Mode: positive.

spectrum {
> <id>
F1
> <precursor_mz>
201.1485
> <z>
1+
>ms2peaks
81.0448 = 17
81.0700 = 32 <C6H9+>
83.0494 = 19 <C5H7O+>
85.0651 = 16 <C5H9O+>
93.0699 = 38 <C7H9+>
95.0494 = 86 <C6H7O+>
95.0857 = 61 <C7H11+>
97.0649 = 86 <C6H9O+>
99.0438 = 21 <C5H7O2+>
99.0807 = 58 <C6H11O+>
109.1013 = 20 <C8H13+ (C3H8O3 lost)>
111.0808 = 14 <C7H11O+ (C4H10O2 lost)>
127.0755 = 27 <C7H11O2+ (C4H10O lost)>
127.1122 = 18 <C8H15O+ (C3H6O2 lost)>
131.0856 = 19 <C10H11+ (CH10O3 lost)>
137.0960 = 19 <C9H13O+ (C2H8O2 lost)>
138.1282 = 19
139.1116 = 32 <C9H15O+ (C2H6O2 lost)>
139.1228 = 24
145.1011 = 17
155.1064 = 30 <C9H15O2+ (C2H6O lost)>
159.0802 = 31
159.1171 = 14
165.1392 = 82
173.0961 = 31
183.1015 = 31
183.1376 = 19 <C11H19O2+ (H2O lost)>
183.1504 = 100
}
Ion C11H21O3+, likely [M+H]+ of C11H20O3; structure open. Confidence 0.93. It comes off at 137 s.

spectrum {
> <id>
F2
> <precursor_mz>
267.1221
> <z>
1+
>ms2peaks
81.0702 = 5 <C6H9+>
89.0599 = 20 <C4H9O2+>
93.0698 = 4 <C7H9+>
95.0493 = 4 <C6H7O+>
97.0650 = 5 <C6H9O+>
99.0443 = 12 <C5H7O2+>
99.0806 = 9 <C6H11O+>
101.0600 = 4 <C5H9O2+>
107.0859 = 5 <C8H11+>
109.0651 = 5 <C7H9O+>
111.0806 = 7 <C7H11O+>
123.0806 = 8 <C8H11O+>
125.0601 = 7 <C7H9O2+>
133.0861 = 12 <C6H13O3+>
139.0757 = 3 <C8H11O2+>
141.0911 = 4 <C8H13O2+>
145.1014 = 5 <C11H13+>
149.0965 = 7 <C10H13O+>
151.0967 = 4 <C6H15O4+>
163.1118 = 4 <C11H15O+>
167.1070 = 6 <C10H15O2+>
189.1278 = 8
191.1068 = 11 <C12H15O2+ (H5NaO3 lost)>
207.1385 = 6
209.1178 = 18 <C12H17O3+ (H3NaO2 lost)>
231.1380 = 7
249.1490 = 15
267.1209 = 100 <C12H20NaO5+ precursor>
}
Ion C12H20NaO5+, likely [M+Na]+ of C12H20O5; structure open. Confidence 0.86. It comes off at 138 s.

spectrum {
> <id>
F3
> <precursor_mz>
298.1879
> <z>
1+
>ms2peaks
84.0812 = 9
87.0443 = 16 <C4H7O2+>
88.1093 = 4
89.0599 = 100 <C4H9O2+>
90.0632 = 39
95.0488 = 5 <C6H7O+>
99.0442 = 32 <C5H7O2+>
100.1123 = 11
103.0390 = 6 <C4H7O3+>
110.0956 = 4
113.1070 = 5
117.0548 = 18 <C5H9O3+>
117.1388 = 11
133.0864 = 26 <C6H13O3+>
134.0896 = 15
143.1184 = 45
160.1441 = 11
167.1160 = 5
170.0812 = 5
197.9724 = 5
203.1666 = 5
211.1063 = 9
237.1215 = 11
255.1340 = 8
}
Best ion formula, uncertain: C12H28NO7+. This scan alone may not settle the call. Confidence 0.58. It comes off at 140 s.
Structure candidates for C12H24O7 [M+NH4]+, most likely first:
COCCOCCOCCOCCOCC(=O)OC, p=0.06
COCCOCCOCCOCC(=O)OCCOC (in silico), p=0.05
not listed, p=0.89

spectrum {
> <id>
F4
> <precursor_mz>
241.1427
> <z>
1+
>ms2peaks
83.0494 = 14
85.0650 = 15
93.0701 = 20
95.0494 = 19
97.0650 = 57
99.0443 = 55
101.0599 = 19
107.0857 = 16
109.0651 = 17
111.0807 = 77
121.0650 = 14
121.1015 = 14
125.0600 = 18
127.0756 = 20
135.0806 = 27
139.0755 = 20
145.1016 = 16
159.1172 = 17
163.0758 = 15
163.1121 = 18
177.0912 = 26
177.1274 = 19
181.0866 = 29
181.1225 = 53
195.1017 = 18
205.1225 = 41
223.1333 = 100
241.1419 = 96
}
Mass differences fit H2O to 223.1333, 2 H2O to 205.1225, C2H4O2 to 181.1225, CH2O2 + H2O to 177.1274. Fragments with one fitting formula: 163.1121 C11H15O+, 135.0806 C9H11O+, 127.0756 C7H11O2+, 125.0600 C7H9O2+, 121.1015 C9H13+, 121.0650 C8H9O+, 111.0807 C7H11O+, 109.0651 C7H9O+, 107.0857 C8H11+, 101.0599 C5H9O2+, 99.0443 C5H7O2+, 97.0650 C6H9O+, 95.0494 C6H7O+, 93.0701 C7H9+, 85.0650 C5H9O+, 83.0494 C5H7O+. No confident formula. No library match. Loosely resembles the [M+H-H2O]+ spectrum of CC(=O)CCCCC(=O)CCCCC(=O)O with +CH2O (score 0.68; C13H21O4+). It comes off at 141 s.

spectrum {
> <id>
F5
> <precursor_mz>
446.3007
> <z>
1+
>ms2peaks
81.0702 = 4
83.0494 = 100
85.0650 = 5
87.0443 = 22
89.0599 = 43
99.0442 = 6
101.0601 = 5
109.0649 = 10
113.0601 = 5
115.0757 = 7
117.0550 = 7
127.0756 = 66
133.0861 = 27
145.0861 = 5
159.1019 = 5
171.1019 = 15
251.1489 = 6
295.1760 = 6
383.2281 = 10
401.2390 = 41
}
Fragments with one fitting formula: 171.1019 C9H15O3+, 159.1019 C8H15O3+, 133.0861 C6H13O3+, 127.0756 C7H11O2+, 117.0550 C5H9O3+, 115.0757 C6H11O2+, 109.0649 C7H9O+, 101.0601 C5H9O2+, 99.0442 C5H7O2+, 89.0599 C4H9O2+, 87.0443 C4H7O2+, 85.0650 C5H9O+, 83.0494 C5H7O+. Possible markers: 133.0861 (polyethylene glycol unit), 89.0599 (polyethylene glycol unit). No confident formula. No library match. It comes off at 141 s.

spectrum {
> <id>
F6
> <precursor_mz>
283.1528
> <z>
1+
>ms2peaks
89.0599 = 19 <C4H9O2+>
95.0492 = 2 <C6H7O+>
99.0443 = 2 <C5H7O2+>
109.0650 = 1 <C7H9O+>
123.0803 = 1 <C8H11O+>
133.0862 = 6 <C6H13O3+>
177.1124 = 1 <C8H17O4+>
205.1228 = 2 <C13H17O2+ (H7NaO3 lost)>
247.1324 = 2
265.1416 = 32 <C13H22NaO4+ (H2O lost)>
283.1523 = 100 <C13H24NaO5+ precursor>
}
Best ion formula, uncertain: C13H24NaO5+. This scan alone may not settle the call. Confidence 0.85. It comes off at 143 s.

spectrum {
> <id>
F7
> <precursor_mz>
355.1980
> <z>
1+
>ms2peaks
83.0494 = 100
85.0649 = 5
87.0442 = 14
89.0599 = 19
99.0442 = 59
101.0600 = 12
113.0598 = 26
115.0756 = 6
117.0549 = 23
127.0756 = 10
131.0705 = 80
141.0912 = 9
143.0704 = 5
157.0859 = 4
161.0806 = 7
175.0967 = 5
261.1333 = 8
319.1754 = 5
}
Tentative formulas, best first: C16H27N4O5+, score 0.59; C15H31O9+, score 0.16. The first would be C16H26N4O5 as [M+H]+. Assuming C16H27N4O5+: main product ions: 175.0967 C8H15O4+, 161.0806 C7H13O4+, 157.0859 C8H13O3+, 143.0704 C7H11O3+, 141.0912 C8H13O2+, 131.0705 C6H11O3+, 127.0756 C7H11O2+, 117.0549 C5H9O3+, 115.0756 C6H11O2+, 113.0598 C6H9O2+, 101.0600 C5H9O2+, 99.0442 C5H7O2+, 89.0599 C4H9O2+, 87.0442 C4H7O2+, 85.0649 C5H9O+, 83.0494 C5H7O+. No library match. It comes off at 144 s.

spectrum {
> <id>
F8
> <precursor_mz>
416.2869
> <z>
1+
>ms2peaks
83.0494 = 21 <C5H7O+>
87.0443 = 14 <C4H7O2+>
89.0599 = 100 <C4H9O2+>
99.0444 = 5 <C5H7O2+>
103.0391 = 18 <C4H7O3+>
113.0599 = 8 <C6H9O2+>
127.0754 = 8 <C7H11O2+>
131.0705 = 4 <C6H11O3+>
133.0861 = 69 <C6H13O3+>
177.1124 = 19 <C8H17O4+>
327.2016 = 5 <C14H31O8+ (C4H11NO lost)>
371.2284 = 60 <C16H35O9+ (C2H7N lost)>
416.2869 = 11 <C18H42NO9+ precursor>
}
Ion C18H42NO9+, likely [M+NH4]+ of C18H38O9; structure open. This scan alone may not settle the call. Confidence 0.71. It comes off at 146 s.

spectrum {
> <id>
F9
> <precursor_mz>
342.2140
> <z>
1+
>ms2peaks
83.0494 = 45 <C5H7O+>
84.0527 = 18
87.0443 = 91 <C4H7O2+>
89.0599 = 59 <C4H9O2+>
90.0632 = 4
99.0442 = 100 <C5H7O2+>
101.0597 = 7 <C5H9O2+>
103.0392 = 5 <C4H7O3+>
113.0599 = 22 <C6H9O2+>
117.0548 = 77 <C5H9O3+>
127.0755 = 5 <C7H11O2+>
128.0790 = 5
131.0704 = 9 <C6H11O3+>
133.0861 = 20 <C6H13O3+>
141.0911 = 4 <C8H13O2+>
142.0946 = 5
161.0817 = 7 <C7H13O4+>
175.0967 = 18 <C8H15O4+>
239.1489 = 7 <C10H23O6+>
263.1494 = 6 <C12H23O6+ (C2H9NO2 lost)>
325.1865 = 4 <C14H29O8+ (NH3 lost)>
}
Ion C14H32NO8+, likely [M+NH4]+ of C14H28O8; structure open. Confidence 0.78. It comes off at 148 s.

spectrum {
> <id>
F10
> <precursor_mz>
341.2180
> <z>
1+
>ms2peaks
81.0702 = 5 <C6H9+>
83.0494 = 100 <C5H7O+>
85.0650 = 6 <C5H9O+>
87.0443 = 17 <C4H7O2+>
89.0599 = 45 <C4H9O2+>
101.0599 = 13 <C5H9O2+>
113.0598 = 13 <C6H9O2+>
115.0757 = 5 <C6H11O2+>
127.0756 = 16 <C7H11O2+>
129.0911 = 6 <C7H13O2+>
133.0861 = 18 <C6H13O3+>
141.0912 = 13 <C8H13O2+>
159.1019 = 6 <C8H15O3+>
341.2211 = 6 <C15H33O8+ precursor>
}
[M+H]+ of C15H32O8; best candidate, uncertain: COCCOCCOCCOCCOCCOCCOCCO. Likely class: Organooxygen compounds. This scan alone may not settle the call. Confidence 0.57. It comes off at 150 s.
Structure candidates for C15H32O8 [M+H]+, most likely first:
COCCOCCOCCOCCOCCOCCOCCO, p=0.57
not listed, p=0.43

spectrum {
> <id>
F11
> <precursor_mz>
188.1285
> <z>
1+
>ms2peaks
79.0543 = 11 <C6H7+>
82.0652 = 14 <C5H8N+>
83.0858 = 15 <C6H11+>
88.0395 = 21 <C3H6NO2+>
89.0237 = 5 <C3H5O3+ (C6H13N lost)>
97.1014 = 30 <C7H13+ (C2H5NO3 lost)>
101.0600 = 7 <C5H9O2+ (C4H9NO lost)>
107.0858 = 31 <C8H11+ (CH7NO3 lost)>
109.1015 = 4 <C8H13+ (CH5NO3 lost)>
124.1122 = 15 <C8H14N+ (CH2O2 + H2O lost)>
125.0963 = 38 <C8H13O+ (CH5NO2 lost)>
135.0808 = 29 <C9H11O+ (2 H2O + NH3 lost)>
142.1230 = 22 <C8H16NO+ (CH2O2 lost)>
152.1075 = 8 <C9H14NO+ (2 H2O lost)>
153.0913 = 20 <C9H13O2+ (H2O + NH3 lost)>
160.0846 = 4
170.0818 = 6
170.1178 = 100 <C9H16NO2+ (H2O lost)>
188.1278 = 8 <C9H18NO3+ precursor>
}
[M+H]+ of C9H17NO3; best candidate, uncertain: 9-amino-9-oxononanoic acid, NC(=O)CCCCCCCC(=O)O. Likely class: Fatty Acyls. Confidence 0.52. It comes off at 150 s.
Structure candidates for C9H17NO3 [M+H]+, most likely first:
9-amino-9-oxononanoic acid, NC(=O)CCCCCCCC(=O)O, p=0.52
8-amino-7-oxononanoic acid, CC(N)C(=O)CCCCCC(=O)O, p=0.07
8-amino-2-methyl-8-oxooctanoic acid, CC(CCCCCC(N)=O)C(=O)O, p=0.05
not listed, p=0.36

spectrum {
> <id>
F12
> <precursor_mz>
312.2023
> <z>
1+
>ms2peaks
87.0443 = 100 <C4H7O2+>
89.0599 = 86 <C4H9O2+>
103.0755 = 12 <C5H11O2+>
131.0705 = 28 <C6H11O3+>
133.0861 = 48 <C6H13O3+>
175.0968 = 23
177.1125 = 8 <C8H17O4+>
209.1388 = 6 <C9H21O5+>
295.1753 = 5 <C13H27O7+ (NH3 lost)>
312.2025 = 31 <C13H30NO7+ precursor>
}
Ion C13H30NO7+, likely [M+NH4]+ of C13H26O7; structure open. Confidence 0.80. It comes off at 151 s.
Structure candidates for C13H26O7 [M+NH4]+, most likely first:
COCCOCCOCCOCCOCCC(=O)OC, p=0.29
OCCOCCOCCOCCOCCOCC1CO1, p=0.04
COCCOCCOCCOCCOCCOCC=O, p=0.04
not listed, p=0.63

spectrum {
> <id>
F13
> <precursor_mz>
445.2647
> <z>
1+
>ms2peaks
81.0702 = 7 <C6H9+>
83.0494 = 100 <C5H7O+>
87.0443 = 25 <C4H7O2+>
89.0599 = 41 <C4H9O2+>
109.0650 = 13 <C7H9O+>
127.0755 = 38 <C7H11O2+>
133.0861 = 26 <C6H13O3+>
171.1018 = 13 <C9H15O3+>
215.1283 = 7 <C11H19O4+>
445.2651 = 9 <C19H41O11+ precursor>
}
Ion C19H41O11+, likely [M+H]+ of C19H40O11; structure open. Confidence 0.81. It comes off at 151 s.

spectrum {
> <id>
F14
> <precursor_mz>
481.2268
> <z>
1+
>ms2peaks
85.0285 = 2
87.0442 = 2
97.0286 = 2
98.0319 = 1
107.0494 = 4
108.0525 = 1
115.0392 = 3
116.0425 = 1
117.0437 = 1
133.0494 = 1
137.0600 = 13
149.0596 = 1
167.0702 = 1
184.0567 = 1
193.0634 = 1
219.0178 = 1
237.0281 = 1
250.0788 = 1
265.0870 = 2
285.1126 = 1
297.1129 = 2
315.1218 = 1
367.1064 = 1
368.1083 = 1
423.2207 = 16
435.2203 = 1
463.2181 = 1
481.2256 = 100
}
Fragments with one fitting formula: 115.0392 C5H7O3+, 107.0494 C7H7O+, 97.0286 C5H5O2+, 87.0442 C4H7O2+, 85.0285 C4H5O2+. No confident formula. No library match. It comes off at 152 s.

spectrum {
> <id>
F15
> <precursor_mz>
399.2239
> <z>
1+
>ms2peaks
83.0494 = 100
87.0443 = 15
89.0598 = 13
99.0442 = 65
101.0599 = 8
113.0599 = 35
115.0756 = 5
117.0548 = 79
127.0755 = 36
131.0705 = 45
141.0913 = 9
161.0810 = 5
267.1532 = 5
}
Fragments with one fitting formula: 141.0913 C8H13O2+, 131.0705 C6H11O3+, 127.0755 C7H11O2+, 117.0548 C5H9O3+, 115.0756 C6H11O2+, 113.0599 C6H9O2+, 101.0599 C5H9O2+, 99.0442 C5H7O2+, 89.0598 C4H9O2+, 87.0443 C4H7O2+, 83.0494 C5H7O+. Tentative formulas, best first: C17H35O10+, score 0.41; C18H31N4O6+, score 0.10. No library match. It comes off at 153 s.

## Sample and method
Source given for the study: Homo sapiens
Instrument: Q Exactive
Material: surface swab
Setting: house
Extract: ethanol
Data set: Homechem LCMS data
